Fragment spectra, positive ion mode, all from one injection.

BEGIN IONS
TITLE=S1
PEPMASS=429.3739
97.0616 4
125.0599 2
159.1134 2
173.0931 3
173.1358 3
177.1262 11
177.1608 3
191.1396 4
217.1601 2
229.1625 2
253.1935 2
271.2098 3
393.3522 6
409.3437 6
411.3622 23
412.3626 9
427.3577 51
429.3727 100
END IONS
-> Ion formula probably C29H49O2+. RT = 362 s

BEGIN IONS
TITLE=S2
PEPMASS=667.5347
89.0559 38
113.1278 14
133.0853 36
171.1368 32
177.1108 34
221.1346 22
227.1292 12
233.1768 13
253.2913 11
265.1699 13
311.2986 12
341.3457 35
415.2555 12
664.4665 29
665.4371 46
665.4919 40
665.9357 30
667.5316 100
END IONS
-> Ion formula probably C36H75O10+. RT = 363 s

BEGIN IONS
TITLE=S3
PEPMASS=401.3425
81.0667 2
121.0979 3
135.1139 9
149.1299 2
163.1470 3 C12H19+
177.1625 3 C13H21+
191.1785 2 C14H23+
273.2657 1
275.2733 26 C20H35+
276.2779 4
381.3542 1
399.3102 4
399.3648 3
401.3424 100 C27H45O2+ precursor
END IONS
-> Ion formula probably C27H45O2+. RT = 364 s.
Chance of each structure for C27H44O2 [M+H]+: 0.25 Gefarnate, CC(C)=CCCC(C)=CCCC(C)=CCCC(=O)OCC=C(C)CCC=C(C)C; 0.09 Calcidiol, C=C1CCC(O)CC1=CC=C1CCCC2(C)C1CCC2C(C)CCCC(C)(C)O; 0.06 CC1(C)CCCC2(C)C1CCC1(C)C2CCC2C3CCCC3(C(=O)O)CCC21C; 0.60 other

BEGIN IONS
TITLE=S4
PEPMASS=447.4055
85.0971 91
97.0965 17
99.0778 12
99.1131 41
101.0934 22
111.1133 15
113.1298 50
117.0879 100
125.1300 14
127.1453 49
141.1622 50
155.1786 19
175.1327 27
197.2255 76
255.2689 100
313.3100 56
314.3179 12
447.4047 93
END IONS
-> Likely formula C26H54O5 ([M+H]+, ion C26H55O5+). RT = 366 s

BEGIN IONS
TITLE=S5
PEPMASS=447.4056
85.0969 92
97.0979 12
99.1134 64
101.0926 10
113.1295 47
117.0881 78
127.1458 59 C9H19+
141.1619 51 C10H21+
155.1779 21 C11H23+
175.1319 18 C9H19O3+
195.1207 9 C8H19O5+
197.2257 82 C14H29+
198.2283 11
255.2687 88 C17H35O+
256.2728 15
313.3111 69 C20H41O2+
314.3138 13
447.4058 100 C26H55O5+ precursor
END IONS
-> Likely formula C26H54O5 ([M+H]+, ion C26H55O5+). RT = 366 s.
Chance of each structure for C26H54O5 [M+H]+: 0.15 CCCCCCCCCCCCCCOCC(C)OCC(C)OCC(C)OCC(C)O (in silico); 0.06 CCCCCCCCCCC(CCC)OC(C)COC(C)COC(C)COC(C)CO; 0.79 other

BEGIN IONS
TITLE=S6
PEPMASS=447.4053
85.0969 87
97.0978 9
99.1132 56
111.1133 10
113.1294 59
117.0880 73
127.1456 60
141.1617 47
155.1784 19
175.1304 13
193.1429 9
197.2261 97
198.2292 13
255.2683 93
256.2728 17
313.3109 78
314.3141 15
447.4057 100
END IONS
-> Likely formula C26H54O5 ([M+H]+, ion C26H55O5+). RT = 367 s

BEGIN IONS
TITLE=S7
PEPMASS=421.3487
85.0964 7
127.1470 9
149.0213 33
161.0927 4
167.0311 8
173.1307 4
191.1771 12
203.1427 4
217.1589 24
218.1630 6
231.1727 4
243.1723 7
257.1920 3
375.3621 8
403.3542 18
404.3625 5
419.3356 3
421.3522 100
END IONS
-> Low-mass fragments fit 127.1470 C9H19+. RT = 368 s

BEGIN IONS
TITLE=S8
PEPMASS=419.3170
85.0969 48
127.1450 56
149.0210 100 C8H5O3+
150.0253 6
167.0320 21 C8H7O4+
275.1635 7 C17H23O3+
293.1759 12 C17H25O4+
375.3609 5
403.3554 11
404.3612 4
END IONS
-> Likely formula C26H42O4 ([M+H]+, ion C26H43O4+). Class: Benzene and substituted derivatives. This scan alone may not settle the call. RT = 369 s.
Chance of each structure for C26H42O4 [M+H]+: 0.23 Diisononyl phthalate, CC(C)CCCCCCOC(=O)c1ccccc1C(=O)OCCCCCCC(C)C; 0.04 bis(4,5-dimethylheptyl) benzene-1,2-dicarboxylate, CCC(C)C(C)CCCOC(=O)c1ccccc1C(=O)OCCCC(C)C(C)CC; 0.04 Octyl decyl phthalate, CCCCCCCCCCOC(=O)c1ccccc1C(=O)OCCCCCCCC; 0.03 Bis(3,5,5-trimethylhexyl) phthalate, CC(CCOC(=O)c1ccccc1C(=O)OCCC(C)CC(C)(C)C)CC(C)(C)C; 0.03 bis(3,4,4-trimethylhexyl) benzene-1,2-dicarboxylate, CCC(C)(C)C(C)CCOC(=O)c1ccccc1C(=O)OCCC(C)C(C)(C)CC; 0.63 other

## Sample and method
Species: Homo sapiens
MS platform: maXis
Sample: clinical group: healthy; material: skin
Project: DrugMetabolism
